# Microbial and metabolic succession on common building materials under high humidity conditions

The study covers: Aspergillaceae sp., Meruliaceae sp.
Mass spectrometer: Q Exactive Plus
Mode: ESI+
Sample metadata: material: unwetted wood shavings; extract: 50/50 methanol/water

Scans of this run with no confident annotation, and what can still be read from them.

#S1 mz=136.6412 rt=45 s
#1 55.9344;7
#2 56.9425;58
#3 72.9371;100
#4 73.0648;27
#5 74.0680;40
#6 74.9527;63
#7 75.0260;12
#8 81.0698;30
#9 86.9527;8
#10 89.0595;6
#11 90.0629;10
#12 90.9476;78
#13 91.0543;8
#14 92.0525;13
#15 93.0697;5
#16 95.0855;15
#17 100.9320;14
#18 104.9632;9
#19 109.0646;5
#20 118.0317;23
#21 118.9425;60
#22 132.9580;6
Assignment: Unassigned.

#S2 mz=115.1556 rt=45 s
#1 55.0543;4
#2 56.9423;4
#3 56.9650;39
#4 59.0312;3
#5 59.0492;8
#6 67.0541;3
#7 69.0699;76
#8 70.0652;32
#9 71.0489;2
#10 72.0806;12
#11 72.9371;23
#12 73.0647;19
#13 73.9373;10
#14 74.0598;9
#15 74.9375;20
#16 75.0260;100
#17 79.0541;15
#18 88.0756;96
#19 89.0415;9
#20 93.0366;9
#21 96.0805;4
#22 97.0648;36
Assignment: Unassigned.

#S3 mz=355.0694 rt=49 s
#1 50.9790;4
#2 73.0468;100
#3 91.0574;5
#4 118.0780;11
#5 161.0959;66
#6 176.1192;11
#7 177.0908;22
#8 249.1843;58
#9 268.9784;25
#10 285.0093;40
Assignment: Likely inorganic or metal-containing ion. A better scan would help confirm this. Estimated probability 0.78.

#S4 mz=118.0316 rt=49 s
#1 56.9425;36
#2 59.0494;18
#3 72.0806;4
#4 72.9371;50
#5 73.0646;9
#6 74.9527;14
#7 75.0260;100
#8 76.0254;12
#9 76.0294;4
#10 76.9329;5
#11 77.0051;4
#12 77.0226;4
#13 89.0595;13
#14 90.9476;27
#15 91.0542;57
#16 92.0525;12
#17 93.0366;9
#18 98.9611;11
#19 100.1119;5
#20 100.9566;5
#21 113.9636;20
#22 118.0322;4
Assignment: Likely aluminium adduct ion: AlC2H7N2O2+. Estimated probability 0.63.

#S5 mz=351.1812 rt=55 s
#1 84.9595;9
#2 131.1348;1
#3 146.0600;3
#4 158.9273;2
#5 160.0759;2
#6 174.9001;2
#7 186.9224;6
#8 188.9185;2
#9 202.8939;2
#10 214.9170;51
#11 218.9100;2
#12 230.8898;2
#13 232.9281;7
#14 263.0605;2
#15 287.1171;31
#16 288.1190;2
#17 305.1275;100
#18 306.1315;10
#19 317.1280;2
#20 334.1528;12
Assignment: Likely formula C20H22N4O2 ([M+H]+, ion C20H23N4O2+). Class: Indoles and derivatives. A better scan would help confirm this. Estimated probability 0.89.
Chance of each structure for C20H22N4O2 [M+H]+: NCCc1c[nH]c2ccc(O)c(-c3c(O)ccc4[nH]cc(CCN)c34)c12 (28%); NCCc1cn(-c2c(O)ccc3[nH]cc(CCN)c23)c2ccc(O)cc12 (7%); NCCc1c(-c2c(O)ccc3[nH]cc(CCN)c23)[nH]c2ccc(O)cc12 (5%); other (60%)
Assigned peaks: m/z 287.1171 C19H15N2O+ loss of CH8N2O; m/z 305.1275 C19H17N2O2+ loss of CH6N2; m/z 334.1528 C20H20N3O2+ loss of NH3

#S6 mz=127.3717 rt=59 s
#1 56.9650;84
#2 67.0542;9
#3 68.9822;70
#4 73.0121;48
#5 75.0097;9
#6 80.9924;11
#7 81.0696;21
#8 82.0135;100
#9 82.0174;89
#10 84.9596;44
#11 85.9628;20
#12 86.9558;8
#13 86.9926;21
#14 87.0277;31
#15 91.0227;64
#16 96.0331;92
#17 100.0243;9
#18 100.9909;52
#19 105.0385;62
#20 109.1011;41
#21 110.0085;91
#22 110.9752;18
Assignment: Unknown.

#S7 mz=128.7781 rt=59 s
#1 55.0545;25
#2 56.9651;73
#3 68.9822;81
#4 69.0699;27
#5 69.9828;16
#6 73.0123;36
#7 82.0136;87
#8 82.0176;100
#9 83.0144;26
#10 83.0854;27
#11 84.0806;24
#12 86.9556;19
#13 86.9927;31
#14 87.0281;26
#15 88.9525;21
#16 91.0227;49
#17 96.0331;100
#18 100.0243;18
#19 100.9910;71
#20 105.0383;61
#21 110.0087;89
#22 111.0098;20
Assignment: No annotation.

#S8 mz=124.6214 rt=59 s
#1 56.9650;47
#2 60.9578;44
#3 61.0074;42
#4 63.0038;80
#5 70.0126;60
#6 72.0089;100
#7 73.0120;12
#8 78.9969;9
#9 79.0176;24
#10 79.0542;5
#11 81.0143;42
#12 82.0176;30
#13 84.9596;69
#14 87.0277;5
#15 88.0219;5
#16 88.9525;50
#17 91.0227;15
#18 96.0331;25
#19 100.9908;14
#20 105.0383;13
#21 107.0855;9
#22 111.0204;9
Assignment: Not annotated.

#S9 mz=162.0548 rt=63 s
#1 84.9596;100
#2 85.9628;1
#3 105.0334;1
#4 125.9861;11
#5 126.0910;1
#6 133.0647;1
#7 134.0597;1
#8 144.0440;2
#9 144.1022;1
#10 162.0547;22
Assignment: Best ion formula, uncertain: C9H8NO2+. Some main peaks are unassigned, so the spectrum may be mixed.

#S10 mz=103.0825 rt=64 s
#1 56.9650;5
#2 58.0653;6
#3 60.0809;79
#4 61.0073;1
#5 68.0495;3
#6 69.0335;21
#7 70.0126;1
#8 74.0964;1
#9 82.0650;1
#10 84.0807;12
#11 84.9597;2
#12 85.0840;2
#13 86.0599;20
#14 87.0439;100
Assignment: No annotation.

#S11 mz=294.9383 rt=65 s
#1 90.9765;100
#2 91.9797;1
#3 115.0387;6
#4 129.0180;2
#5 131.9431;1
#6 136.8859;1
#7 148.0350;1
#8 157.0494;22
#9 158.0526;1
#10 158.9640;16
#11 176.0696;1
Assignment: Likely inorganic or metal-containing ion. Estimated probability 0.80.

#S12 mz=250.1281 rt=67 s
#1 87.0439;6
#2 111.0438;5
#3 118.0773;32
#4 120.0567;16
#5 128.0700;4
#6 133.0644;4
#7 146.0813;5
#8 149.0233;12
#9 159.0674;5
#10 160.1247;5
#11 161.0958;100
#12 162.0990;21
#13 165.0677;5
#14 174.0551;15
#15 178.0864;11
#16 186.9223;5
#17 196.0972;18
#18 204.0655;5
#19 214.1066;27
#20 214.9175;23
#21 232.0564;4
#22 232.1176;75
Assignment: Best ion formula, uncertain: C10H20NO6+. Estimated probability 0.85.
Chance of each structure: voglibose, OCC(CO)NC1CC(O)(CO)C(O)C(O)C1O as [M+H-H2O]+ (6%); OCC1=CC(NC(CO)CO)C(O)C(O)C1O as [M+H]+ (4%); other (90%)
Assigned peaks: m/z 87.0439 C4H7O2+ loss of C6H13NO4; m/z 111.0438 C6H7O2+ loss of C4H13NO4; m/z 118.0773 C9H10+•; m/z 120.0567 C8H8O+•; m/z 128.0700 C6H10NO2+ loss of C4H10O4; m/z 133.0644 C9H9O+ loss of CH11NO5; m/z 146.0813 C6H12NO3+ loss of C4H8O3; m/z 178.0864 C10H12NO2+ loss of H8O4; m/z 196.0972 C10H14NO3+ loss of 3 H2O; m/z 214.1066 C10H16NO4+ loss of 2 H2O; m/z 232.1176 C10H18NO5+ loss of H2O

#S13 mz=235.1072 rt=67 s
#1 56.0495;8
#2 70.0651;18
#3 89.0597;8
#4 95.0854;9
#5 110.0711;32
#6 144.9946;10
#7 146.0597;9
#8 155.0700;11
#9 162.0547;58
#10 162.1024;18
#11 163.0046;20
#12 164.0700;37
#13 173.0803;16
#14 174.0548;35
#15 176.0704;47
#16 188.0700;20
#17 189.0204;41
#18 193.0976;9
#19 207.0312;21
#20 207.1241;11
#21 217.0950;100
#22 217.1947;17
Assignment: Best ion formula, uncertain: C12H15N2O3+.

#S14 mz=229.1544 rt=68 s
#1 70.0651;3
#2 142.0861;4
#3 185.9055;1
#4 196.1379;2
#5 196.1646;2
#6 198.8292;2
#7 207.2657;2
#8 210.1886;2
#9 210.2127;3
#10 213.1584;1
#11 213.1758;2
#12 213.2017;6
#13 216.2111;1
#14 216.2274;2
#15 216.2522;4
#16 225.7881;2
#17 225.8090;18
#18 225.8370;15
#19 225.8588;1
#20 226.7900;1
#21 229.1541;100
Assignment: Best ion formula, uncertain: C11H21N2O3+. Another ion of the same compound would help confirm this.

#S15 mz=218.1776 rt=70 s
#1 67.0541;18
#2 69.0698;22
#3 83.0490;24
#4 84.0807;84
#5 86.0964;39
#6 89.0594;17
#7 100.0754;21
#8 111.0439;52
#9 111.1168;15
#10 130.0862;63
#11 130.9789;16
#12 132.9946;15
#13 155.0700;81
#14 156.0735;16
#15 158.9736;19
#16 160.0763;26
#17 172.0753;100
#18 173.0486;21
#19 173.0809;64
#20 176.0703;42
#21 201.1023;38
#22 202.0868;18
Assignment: Unassigned.

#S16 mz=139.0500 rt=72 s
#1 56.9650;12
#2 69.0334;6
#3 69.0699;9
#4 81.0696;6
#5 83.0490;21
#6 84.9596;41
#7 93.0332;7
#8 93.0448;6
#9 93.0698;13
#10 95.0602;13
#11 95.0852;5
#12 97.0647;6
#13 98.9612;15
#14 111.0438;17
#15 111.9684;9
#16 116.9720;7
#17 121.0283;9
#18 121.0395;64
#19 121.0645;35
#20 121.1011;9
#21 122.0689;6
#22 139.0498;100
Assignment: Likely formula C6H6N2O2 ([M+H]+, ion C6H7N2O2+).

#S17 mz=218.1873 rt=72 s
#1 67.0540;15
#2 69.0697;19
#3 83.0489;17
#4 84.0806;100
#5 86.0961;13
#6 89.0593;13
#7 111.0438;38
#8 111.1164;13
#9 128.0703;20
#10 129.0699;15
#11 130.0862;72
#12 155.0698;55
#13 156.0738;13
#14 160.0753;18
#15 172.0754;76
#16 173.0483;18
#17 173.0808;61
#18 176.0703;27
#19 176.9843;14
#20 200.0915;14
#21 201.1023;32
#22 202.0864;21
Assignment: By mass alone: 130.0862 C6H12NO2+, 111.1164 C8H15+, 89.0593 C4H9O2+, 86.0961 C5H12N+, 84.0806 C5H10N+, 69.0697 C5H9+, 67.0540 C5H7+.

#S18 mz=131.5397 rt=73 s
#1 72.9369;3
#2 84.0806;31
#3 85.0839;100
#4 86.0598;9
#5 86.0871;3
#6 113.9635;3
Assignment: Unknown.

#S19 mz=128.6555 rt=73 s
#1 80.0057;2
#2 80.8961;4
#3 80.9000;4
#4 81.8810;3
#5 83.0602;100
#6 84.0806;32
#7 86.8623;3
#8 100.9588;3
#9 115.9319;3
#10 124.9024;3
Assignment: Not annotated.

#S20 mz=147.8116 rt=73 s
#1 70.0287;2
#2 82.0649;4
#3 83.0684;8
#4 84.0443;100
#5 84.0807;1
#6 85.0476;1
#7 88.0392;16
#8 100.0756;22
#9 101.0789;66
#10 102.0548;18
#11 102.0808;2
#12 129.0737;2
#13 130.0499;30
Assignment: Unknown.

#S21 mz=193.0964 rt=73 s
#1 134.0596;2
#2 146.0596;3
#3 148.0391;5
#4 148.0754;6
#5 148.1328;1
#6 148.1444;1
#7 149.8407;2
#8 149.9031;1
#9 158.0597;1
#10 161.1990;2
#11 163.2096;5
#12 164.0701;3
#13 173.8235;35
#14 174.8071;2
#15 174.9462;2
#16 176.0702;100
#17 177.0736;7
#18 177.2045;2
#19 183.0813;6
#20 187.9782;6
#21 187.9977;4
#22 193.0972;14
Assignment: Best ion formula, uncertain: C10H13N2O2+. Another ion of the same compound would help confirm this. Estimated probability 0.87.
Assigned peaks: m/z 148.0391 C8H6NO2+ loss of C2H7N; m/z 148.0754 C9H10NO+ loss of CH3NO; m/z 176.0702 C10H10NO2+ loss of NH3; m/z 193.0972 C10H13N2O2+ precursor

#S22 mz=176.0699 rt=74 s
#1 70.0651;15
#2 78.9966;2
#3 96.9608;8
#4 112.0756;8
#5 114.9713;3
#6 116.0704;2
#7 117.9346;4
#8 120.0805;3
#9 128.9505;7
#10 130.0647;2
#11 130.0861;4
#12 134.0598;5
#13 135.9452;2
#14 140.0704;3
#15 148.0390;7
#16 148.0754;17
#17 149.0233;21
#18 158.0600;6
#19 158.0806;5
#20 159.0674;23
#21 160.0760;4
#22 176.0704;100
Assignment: Likely formula C10H9NO2 ([M+H]+, ion C10H10NO2+).
